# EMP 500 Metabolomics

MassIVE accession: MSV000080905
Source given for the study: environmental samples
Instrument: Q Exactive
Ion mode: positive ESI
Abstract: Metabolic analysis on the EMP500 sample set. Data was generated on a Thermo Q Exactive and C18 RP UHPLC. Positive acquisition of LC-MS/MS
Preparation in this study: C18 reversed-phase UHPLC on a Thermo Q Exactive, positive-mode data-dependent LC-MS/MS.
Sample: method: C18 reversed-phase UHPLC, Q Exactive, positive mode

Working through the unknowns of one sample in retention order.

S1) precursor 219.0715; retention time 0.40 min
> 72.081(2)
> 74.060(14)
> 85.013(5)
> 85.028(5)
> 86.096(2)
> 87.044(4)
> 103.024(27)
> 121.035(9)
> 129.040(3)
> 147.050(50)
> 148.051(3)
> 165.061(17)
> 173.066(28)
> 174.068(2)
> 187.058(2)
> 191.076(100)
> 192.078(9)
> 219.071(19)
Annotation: Precursor loses CO to 191.076, CH2O2 to 173.066. No confident formula. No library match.

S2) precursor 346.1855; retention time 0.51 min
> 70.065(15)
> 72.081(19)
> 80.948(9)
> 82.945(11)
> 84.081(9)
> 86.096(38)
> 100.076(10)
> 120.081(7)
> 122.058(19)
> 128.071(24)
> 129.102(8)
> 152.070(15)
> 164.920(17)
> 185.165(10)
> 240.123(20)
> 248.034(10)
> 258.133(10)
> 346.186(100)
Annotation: Low-mass fragments fit 128.071 C6H10NO2+, 120.081 C8H10N+, 86.096 C5H12N+, 84.081 C5H10N+, 72.081 C4H10N+, 70.065 C4H8N+. Possible markers: 120.081 (phenylalanine immonium), 86.096 (leucine or isoleucine immonium), 84.081 (lysine or pipecolate immonium). Formula candidates: C16H28NO7+, score 0.36. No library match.

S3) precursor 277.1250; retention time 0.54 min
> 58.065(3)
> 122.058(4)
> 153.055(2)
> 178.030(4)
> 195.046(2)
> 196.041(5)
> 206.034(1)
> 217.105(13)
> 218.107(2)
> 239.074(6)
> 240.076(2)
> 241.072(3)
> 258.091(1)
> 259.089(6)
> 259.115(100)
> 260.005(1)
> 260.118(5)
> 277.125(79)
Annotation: Ion formula probably C10H22NaO7+. (p = 0.61).
Peak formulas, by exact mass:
  277.125 C10H22NaO7+ (precursor)
  259.115 C10H20NaO6+ (H2O lost)
  217.105 C8H18NaO5+ (C2H4O2 lost)

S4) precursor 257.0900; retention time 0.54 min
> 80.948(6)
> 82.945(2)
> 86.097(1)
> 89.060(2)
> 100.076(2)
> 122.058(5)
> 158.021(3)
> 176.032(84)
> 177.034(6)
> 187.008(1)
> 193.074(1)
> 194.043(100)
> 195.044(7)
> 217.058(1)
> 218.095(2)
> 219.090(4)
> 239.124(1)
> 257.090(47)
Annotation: Ion formula probably C9H18KN2O4+. This ion alone may not settle the call.

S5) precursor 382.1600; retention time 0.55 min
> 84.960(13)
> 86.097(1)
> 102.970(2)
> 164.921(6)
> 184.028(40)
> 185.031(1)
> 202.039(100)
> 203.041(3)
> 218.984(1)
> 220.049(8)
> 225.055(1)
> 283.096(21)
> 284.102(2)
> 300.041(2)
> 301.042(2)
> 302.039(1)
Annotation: The ion is C17H24N3O7+. This scan alone may not settle the call.

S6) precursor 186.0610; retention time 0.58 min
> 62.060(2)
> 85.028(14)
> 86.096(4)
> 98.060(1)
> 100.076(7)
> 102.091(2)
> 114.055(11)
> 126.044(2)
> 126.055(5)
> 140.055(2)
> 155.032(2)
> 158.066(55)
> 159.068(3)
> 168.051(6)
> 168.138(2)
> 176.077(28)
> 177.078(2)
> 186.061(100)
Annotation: Precursor loses H2O to 168.051, CO to 158.066. No confident formula. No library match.

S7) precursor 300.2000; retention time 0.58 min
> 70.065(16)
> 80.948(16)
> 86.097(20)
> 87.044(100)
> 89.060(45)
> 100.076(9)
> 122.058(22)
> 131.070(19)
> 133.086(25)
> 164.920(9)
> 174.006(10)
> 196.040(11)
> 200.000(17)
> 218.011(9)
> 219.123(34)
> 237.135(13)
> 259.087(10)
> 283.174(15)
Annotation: Tentatively Hexaethylene glycol, OCCOCCOCCOCCOCCOCCO (C12H26O7, [M+NH4]+). This scan alone may not settle the call. (p = 0.51).
Structure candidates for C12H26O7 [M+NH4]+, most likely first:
  Hexaethylene glycol, OCCOCCOCCOCCOCCOCCO 0.51
  something else 0.49
Peak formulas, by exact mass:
  283.174 C12H27O7+ (NH3 lost)
  219.123 C10H19O5+ (C2H11NO2 lost)
  131.070 C6H11O3+
  89.060 C4H9O2+
  87.044 C4H7O2+

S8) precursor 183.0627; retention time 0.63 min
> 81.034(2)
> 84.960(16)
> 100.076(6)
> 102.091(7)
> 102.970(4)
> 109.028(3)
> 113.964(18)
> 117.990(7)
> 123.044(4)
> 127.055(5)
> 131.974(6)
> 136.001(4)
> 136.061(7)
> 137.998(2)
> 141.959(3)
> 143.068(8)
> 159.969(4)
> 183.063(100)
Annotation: Ion formula probably C7H12NaO4+. This ion alone may not settle the call.

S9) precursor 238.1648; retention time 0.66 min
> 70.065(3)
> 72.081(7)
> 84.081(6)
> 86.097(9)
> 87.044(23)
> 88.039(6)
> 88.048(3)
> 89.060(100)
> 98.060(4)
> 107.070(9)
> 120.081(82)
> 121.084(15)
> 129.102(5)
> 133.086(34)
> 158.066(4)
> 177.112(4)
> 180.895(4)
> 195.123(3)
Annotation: The ion is C10H24NO5+. This scan alone may not settle the call. (p = 0.97).
Peak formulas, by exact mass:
  107.070 C4H11O3+
  89.060 C4H9O2+
  87.044 C4H7O2+

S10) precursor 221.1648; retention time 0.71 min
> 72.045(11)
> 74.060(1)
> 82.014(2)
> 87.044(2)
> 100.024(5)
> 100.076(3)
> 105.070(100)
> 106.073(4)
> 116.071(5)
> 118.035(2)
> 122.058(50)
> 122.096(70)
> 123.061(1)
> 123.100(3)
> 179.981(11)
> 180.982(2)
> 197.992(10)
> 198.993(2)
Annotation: Ion formula probably C13H21N2O+. This ion alone may not settle the call. (p = 0.73).
Peak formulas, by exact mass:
  122.096 C8H12N+ (C5H9NO lost)
  105.070 C8H9+
  72.045 C3H6NO+

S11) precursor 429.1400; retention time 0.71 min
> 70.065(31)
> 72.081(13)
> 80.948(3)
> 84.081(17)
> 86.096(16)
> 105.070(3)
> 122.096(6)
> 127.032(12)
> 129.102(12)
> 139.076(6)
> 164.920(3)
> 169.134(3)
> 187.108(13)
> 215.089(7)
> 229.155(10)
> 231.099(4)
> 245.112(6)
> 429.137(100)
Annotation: Low-mass fragments fit 169.134 C9H17N2O+, 122.096 C8H12N+, 105.070 C8H9+, 86.096 C5H12N+, 84.081 C5H10N+, 72.081 C4H10N+, 70.065 C4H8N+. Possible markers: 84.081 (lysine or pipecolate immonium), 70.065 (proline immonium). No confident formula. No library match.

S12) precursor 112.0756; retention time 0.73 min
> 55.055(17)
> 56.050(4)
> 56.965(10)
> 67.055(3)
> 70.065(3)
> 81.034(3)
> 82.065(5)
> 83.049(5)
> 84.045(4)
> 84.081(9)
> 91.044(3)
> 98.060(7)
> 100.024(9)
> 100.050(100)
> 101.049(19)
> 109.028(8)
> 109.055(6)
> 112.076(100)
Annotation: The ion is C6H10NO+. Much of the strong signal is not assigned to this ion.

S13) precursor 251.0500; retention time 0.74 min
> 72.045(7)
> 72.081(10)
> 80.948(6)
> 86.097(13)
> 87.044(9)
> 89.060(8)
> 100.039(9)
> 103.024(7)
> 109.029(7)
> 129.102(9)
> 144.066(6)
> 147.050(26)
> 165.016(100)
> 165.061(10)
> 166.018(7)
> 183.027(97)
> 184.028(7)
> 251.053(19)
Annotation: Low-mass fragments fit 109.029 C6H5O2+, 100.039 C4H6NO2+, 72.045 C3H6NO+. No confident formula. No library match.

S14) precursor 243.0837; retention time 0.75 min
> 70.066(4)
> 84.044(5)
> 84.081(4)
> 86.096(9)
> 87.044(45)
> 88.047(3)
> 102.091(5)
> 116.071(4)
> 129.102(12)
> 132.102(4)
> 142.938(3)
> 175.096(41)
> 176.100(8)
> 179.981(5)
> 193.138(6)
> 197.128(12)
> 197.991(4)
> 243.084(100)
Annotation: Low-mass fragments fit 87.044 C4H7O2+, 84.081 C5H10N+, 84.044 C4H6NO+, 70.066 C4H8N+. No confident formula. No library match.

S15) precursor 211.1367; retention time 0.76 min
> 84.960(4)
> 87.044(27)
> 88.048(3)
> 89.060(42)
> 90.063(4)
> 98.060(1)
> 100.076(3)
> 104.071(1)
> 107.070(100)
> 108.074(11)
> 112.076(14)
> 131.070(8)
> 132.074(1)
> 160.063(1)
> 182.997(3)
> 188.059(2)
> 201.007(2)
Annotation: Likely formula C8H16O5 ([M+NH4]+, ion C8H20NO5+). What was isolated is the M+1 isotope of that ion. (p = 0.88)

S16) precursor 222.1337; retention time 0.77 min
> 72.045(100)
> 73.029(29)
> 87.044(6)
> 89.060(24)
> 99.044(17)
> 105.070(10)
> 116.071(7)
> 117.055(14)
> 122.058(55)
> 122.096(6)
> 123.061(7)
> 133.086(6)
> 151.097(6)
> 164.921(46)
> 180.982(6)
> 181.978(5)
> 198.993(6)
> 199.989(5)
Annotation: Ion formula probably C9H20NO5+. (p = 0.57).
Structure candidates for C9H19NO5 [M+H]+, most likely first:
  3-[2-[2-(2-hydroxyethoxy)ethoxy]ethoxy]propanamide, NC(=O)CCOCCOCCOCCO 0.10
  2-[2-[2-(2-hydroxyethoxy)ethoxy]ethoxy]-N-methylacetamide, CNC(=O)COCCOCCOCCO 0.03
  something else 0.87
Peak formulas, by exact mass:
  151.097 C6H15O4+ (C3H5NO lost)
  122.096 C8H12N+
  117.055 C5H9O3+
  116.071 C5H10NO2+
  105.070 C8H9+
  99.044 C5H7O2+
  89.060 C4H9O2+
  87.044 C4H7O2+
  73.029 C3H5O2+
  72.045 C3H6NO+

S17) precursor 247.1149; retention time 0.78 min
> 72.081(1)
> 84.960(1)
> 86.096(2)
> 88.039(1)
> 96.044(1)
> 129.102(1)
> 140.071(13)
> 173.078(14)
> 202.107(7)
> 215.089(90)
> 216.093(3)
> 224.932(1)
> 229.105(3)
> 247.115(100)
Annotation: Ion formula probably C9H20NaO6+. (p = 0.67).
Peak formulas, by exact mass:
  247.115 C9H20NaO6+ (precursor)
  215.089 C8H16NaO5+ (CH4O lost)
  173.078 C6H14NaO4+ (C3H6O2 lost)

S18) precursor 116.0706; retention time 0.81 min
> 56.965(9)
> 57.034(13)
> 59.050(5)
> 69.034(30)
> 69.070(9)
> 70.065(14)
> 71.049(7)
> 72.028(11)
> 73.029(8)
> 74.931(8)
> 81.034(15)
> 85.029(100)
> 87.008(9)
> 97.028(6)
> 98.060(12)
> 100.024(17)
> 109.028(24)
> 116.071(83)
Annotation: Likely formula C5H9NO2 ([M+H]+, ion C5H10NO2+). (p = 0.82).
Peak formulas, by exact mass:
  116.071 C5H10NO2+ (precursor)
  98.060 C5H8NO+ (H2O lost)
  85.029 C4H5O2+ (CH5N lost)
  81.034 C5H5O+ (H2O + NH3 lost)
  73.029 C3H5O2+ (C2H5N lost)
  71.049 C4H7O+ (CH3NO lost)
  70.065 C4H8N+ (CH2O2 lost)
  69.034 C4H5O+ (CH5NO lost)
  59.050 C3H7O+ (C2H3NO lost)
  57.034 C3H5O+ (C2H5NO lost)

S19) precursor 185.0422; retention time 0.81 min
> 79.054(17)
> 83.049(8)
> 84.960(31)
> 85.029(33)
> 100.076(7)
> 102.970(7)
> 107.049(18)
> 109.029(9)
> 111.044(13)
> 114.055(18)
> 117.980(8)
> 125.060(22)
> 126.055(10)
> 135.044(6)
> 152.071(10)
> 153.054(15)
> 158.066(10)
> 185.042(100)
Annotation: Low-mass fragments fit 85.029 C4H5O2+, 83.049 C5H7O+. No confident formula. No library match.

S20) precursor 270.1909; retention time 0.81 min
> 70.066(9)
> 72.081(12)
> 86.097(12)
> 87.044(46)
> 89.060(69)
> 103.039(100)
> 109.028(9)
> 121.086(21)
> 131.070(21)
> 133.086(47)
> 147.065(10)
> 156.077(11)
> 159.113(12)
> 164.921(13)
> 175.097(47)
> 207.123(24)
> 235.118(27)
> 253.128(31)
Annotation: Likely formula C11H24O6 ([M+NH4]+, ion C11H28NO6+). This scan alone may not settle the call. (p = 0.74).
Peak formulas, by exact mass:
  207.123 C9H19O5+ (C2H9NO lost)
  175.097 C8H15O4+ (C3H13NO2 lost)
  147.065 C6H11O4+
  131.070 C6H11O3+
  121.086 C5H13O3+
  109.028 C6H5O2+
  103.039 C4H7O3+
  89.060 C4H9O2+
  87.044 C4H7O2+

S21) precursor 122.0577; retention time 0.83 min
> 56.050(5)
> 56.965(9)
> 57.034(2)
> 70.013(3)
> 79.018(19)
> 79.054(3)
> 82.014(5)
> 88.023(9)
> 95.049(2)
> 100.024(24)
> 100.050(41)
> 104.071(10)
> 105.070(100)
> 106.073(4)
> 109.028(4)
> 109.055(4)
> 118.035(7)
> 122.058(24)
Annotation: No confident formula. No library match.

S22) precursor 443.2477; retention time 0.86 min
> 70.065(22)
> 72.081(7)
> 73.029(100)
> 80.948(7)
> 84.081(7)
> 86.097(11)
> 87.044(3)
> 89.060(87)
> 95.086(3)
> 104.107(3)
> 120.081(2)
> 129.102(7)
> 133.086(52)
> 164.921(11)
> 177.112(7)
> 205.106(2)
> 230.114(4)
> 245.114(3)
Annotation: Low-mass fragments fit 129.102 C6H13N2O+, 89.060 C4H9O2+, 86.097 C5H12N+, 84.081 C5H10N+, 73.029 C3H5O2+, 72.081 C4H10N+, 70.065 C4H8N+. Possible markers: 89.060 (polyethylene glycol unit), 70.065 (proline immonium). No confident formula. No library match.

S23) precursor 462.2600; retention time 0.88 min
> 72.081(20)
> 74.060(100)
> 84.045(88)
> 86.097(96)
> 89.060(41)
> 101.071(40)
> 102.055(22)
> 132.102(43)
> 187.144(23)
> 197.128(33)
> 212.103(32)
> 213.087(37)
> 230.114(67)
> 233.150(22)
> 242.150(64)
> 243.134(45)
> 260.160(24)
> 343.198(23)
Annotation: Formula candidates: C24H36N3O6+, score 0.55. Top candidate: [M+H]+ of C24H35N3O6. Under C24H36N3O6+: fragment formulas: 260.160 C11H22N3O4+, 243.134 C11H19N2O4+, 242.150 C11H20N3O3+, 233.150 C10H21N2O4+, 230.114 C9H16N3O4+, 213.087 C9H13N2O4+, 212.103 C9H14N3O3+, 197.128 C10H17N2O2+, 187.144 C9H19N2O2+, 132.102 C6H14NO2+, 102.055 C4H8NO2+, 101.071 C4H9N2O+, 86.097 C5H12N+, 84.045 C4H6NO+, 74.060 C3H8NO+, 72.081 C4H10N+. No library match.

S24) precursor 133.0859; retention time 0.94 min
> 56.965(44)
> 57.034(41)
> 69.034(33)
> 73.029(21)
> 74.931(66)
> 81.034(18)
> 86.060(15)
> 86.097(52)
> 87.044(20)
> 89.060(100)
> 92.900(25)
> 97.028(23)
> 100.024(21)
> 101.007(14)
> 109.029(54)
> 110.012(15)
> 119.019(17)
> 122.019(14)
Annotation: Precursor loses C2H6O to 87.044. Low-mass fragments fit 89.060 C4H9O2+, 87.044 C4H7O2+, 86.060 C4H8NO+, 73.029 C3H5O2+, 57.034 C3H5O+. Possible markers: 89.060 (polyethylene glycol unit). No confident formula. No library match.

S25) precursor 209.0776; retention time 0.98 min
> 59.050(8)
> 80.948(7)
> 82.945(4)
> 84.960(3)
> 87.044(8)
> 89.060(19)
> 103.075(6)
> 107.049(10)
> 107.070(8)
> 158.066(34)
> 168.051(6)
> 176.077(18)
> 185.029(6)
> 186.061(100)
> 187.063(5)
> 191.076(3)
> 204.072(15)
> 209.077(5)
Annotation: Ion formula probably C9H14NaO4+. This scan alone may not settle the call. Much of the strong signal is not assigned to this ion.
